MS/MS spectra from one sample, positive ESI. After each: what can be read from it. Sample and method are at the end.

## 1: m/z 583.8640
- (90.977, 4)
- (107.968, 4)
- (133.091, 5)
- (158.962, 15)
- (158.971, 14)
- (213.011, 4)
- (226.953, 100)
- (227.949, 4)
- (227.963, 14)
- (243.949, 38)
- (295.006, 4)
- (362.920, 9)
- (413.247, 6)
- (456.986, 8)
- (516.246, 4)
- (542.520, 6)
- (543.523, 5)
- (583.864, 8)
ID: Reads as inorganic or metal-containing ion. Estimated probability 0.65. It comes off at 16.5 min.

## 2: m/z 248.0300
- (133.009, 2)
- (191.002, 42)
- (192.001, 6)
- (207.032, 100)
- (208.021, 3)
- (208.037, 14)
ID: Reads as siloxane background ion. Estimated probability 0.95. It comes off at 11.0 min.

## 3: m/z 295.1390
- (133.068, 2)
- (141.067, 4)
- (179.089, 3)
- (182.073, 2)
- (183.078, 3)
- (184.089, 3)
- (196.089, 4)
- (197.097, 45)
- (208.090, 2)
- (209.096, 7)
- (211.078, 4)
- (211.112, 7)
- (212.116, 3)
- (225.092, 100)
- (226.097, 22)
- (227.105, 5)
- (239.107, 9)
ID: Probably not a sample metabolite as such: calcium adduct ion, CaC11H27O6+. Estimated probability 0.52. It comes off at 10.6 min.

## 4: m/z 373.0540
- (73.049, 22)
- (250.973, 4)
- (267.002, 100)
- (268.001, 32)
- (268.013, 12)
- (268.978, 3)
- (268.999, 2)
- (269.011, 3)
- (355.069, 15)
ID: Reads as siloxane background ion. Estimated probability 0.95. It comes off at 15.8 min.

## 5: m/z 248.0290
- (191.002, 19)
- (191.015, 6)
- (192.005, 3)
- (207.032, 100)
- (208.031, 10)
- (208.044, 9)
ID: Reads as siloxane background ion. Estimated probability 0.95. It comes off at 13.2 min.

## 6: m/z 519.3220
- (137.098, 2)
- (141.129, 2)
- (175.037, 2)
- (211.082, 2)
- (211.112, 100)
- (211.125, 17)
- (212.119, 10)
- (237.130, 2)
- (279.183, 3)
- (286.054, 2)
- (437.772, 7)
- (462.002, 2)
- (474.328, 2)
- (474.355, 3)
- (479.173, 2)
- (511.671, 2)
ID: Best ion formula, uncertain: C32H43N2O4+. Estimated probability 0.58. It comes off at 12.5 min.
Fragment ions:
  211.125 C14H15N2+
  211.112 C15H15O+

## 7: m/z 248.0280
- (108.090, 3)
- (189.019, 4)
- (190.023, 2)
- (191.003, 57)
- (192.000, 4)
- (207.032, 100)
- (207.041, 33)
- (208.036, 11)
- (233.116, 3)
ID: Reads as siloxane background ion. Estimated probability 0.95. It comes off at 11.9 min.

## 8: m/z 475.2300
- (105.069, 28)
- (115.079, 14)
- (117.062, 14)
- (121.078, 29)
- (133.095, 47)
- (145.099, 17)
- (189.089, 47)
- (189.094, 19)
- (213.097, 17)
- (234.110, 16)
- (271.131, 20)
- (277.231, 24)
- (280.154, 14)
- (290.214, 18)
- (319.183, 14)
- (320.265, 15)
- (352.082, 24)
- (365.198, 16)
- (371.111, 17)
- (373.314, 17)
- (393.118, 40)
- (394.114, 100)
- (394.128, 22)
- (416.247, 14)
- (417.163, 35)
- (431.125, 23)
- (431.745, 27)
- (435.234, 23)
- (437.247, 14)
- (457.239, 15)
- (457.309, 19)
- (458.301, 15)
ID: Best ion formula, uncertain: C24H36NaO8+. It comes off at 8.7 min.

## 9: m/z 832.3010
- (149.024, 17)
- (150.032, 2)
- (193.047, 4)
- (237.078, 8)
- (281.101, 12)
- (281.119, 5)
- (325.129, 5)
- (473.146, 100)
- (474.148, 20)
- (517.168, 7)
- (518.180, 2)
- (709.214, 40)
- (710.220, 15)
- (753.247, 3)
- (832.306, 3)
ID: Best ion formula, uncertain: C40H50NO18+. Estimated probability 0.82. It comes off at 7.2 min.
Fragment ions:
  832.306 C40H50NO18+ (precursor)
  517.168 C26H29O11+
  325.129 C16H21O7+
  281.119 C18H17O3+
  281.101 C14H17O6+
  149.024 C8H5O3+

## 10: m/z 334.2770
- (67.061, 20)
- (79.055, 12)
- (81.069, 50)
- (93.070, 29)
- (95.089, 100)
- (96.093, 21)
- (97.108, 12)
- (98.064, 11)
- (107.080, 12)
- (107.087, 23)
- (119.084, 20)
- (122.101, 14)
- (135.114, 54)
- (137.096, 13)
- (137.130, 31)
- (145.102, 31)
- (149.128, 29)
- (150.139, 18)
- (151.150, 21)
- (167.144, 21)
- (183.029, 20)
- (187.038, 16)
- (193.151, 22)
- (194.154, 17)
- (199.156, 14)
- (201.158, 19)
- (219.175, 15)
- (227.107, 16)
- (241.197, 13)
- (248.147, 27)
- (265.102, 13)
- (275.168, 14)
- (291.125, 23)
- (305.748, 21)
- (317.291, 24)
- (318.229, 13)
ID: Best ion formula, uncertain: C21H36NO2+. This scan alone may not settle the call. It comes off at 11.8 min.

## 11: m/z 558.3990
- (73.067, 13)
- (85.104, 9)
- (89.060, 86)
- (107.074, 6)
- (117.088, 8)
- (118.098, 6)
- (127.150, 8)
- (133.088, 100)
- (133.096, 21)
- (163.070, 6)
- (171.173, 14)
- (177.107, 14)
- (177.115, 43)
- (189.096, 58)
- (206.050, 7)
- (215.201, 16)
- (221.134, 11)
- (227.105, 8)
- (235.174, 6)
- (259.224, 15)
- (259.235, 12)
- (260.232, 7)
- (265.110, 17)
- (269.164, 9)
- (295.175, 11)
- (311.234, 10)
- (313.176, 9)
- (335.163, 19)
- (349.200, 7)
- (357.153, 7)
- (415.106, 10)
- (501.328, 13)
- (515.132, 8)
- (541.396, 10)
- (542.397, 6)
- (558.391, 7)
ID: Best ion formula, uncertain: C30H56NO8+. This scan alone may not settle the call. Estimated probability 0.75. It comes off at 9.0 min.
Fragment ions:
  295.175 C13H27O7+
  227.105 C15H15O2+
  221.134 C17H17+
  215.201 C13H27O2+
  171.173 C11H23O+

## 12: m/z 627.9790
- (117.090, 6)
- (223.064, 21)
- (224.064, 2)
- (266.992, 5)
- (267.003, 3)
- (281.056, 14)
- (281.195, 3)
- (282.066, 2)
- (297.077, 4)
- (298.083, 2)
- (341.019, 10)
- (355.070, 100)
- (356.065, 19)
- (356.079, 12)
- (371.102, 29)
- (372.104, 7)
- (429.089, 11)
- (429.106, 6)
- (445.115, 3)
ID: Reads as siloxane background ion. Estimated probability 0.95. It comes off at 12.6 min.

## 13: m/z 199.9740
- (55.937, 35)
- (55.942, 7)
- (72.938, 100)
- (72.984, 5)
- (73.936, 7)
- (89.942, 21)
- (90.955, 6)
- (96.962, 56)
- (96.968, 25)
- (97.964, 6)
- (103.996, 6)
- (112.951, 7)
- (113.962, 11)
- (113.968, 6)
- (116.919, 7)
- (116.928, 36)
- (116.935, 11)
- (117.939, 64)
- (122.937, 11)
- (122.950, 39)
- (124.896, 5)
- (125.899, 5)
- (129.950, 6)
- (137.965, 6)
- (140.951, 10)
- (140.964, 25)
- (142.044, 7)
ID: Reads as inorganic or metal-containing ion. Estimated probability 0.80. It comes off at 16.8 min.

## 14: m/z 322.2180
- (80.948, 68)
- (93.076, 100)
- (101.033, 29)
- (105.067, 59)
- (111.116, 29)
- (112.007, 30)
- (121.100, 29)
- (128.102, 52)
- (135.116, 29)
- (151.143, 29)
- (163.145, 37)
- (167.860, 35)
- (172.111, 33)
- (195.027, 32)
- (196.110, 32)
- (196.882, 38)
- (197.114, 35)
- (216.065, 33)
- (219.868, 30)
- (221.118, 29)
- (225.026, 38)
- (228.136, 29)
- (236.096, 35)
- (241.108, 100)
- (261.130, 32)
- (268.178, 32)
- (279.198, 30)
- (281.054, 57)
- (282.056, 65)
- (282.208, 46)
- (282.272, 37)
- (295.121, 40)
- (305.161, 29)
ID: Reads as siloxane background ion. This scan alone may not settle the call. Estimated probability 0.93. It comes off at 11.2 min.

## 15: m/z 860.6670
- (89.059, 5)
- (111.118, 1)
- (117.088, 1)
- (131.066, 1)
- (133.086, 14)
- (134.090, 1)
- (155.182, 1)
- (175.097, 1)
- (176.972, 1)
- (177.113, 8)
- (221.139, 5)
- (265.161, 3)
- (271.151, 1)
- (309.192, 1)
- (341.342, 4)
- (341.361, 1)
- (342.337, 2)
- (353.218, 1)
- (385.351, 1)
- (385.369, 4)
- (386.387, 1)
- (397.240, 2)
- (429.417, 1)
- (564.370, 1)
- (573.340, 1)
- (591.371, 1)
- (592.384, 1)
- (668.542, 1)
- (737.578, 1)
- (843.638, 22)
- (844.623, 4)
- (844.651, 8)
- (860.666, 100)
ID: Likely formula C44H90O14 ([M+NH4]+, ion C44H94NO14+). Estimated probability 0.70. It comes off at 13.0 min.
Chance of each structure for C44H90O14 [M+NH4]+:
  0.33 CCCCCCCCCCCCCCCCCCOCCOCCOCCOCCOCCOCCOCCOCCOCCOCCOCCOCCOCCO
  0.67 something else
Fragment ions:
  860.666 C44H94NO14+ (precursor)
  843.638 C44H91O14+ loss of NH3
  385.369 C24H49O3+
  342.337 C21H44NO2+
  341.342 C22H45O2+
  265.161 C19H21O+
  221.139 C10H21O5+
  177.113 C8H17O4+
  133.086 C6H13O3+
  111.118 C8H15+
  89.059 C4H9O2+

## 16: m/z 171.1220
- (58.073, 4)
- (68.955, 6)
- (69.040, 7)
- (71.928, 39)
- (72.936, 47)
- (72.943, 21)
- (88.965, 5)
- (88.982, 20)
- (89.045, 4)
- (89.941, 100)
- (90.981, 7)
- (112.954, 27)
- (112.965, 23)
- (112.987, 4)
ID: Reads as inorganic or metal-containing ion. Estimated probability 0.80. It comes off at 16.9 min.

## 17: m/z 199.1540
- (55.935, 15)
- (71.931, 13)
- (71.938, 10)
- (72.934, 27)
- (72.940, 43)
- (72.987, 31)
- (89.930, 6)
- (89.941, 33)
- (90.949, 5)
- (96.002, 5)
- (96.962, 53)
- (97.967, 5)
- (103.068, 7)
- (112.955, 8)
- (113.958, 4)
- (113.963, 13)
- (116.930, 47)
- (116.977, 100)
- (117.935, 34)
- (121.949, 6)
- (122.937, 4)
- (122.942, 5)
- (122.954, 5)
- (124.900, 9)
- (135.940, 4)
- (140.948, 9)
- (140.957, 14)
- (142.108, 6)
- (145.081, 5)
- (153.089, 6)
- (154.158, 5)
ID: Reads as inorganic or metal-containing ion. Estimated probability 0.80. It comes off at 16.7 min.

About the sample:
Source given for the study: cover crops
Preparation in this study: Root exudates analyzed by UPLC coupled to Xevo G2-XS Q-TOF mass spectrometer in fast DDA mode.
Material: root exudate
Dataset: CoverCrop RootExudates LCMS/MS DDA
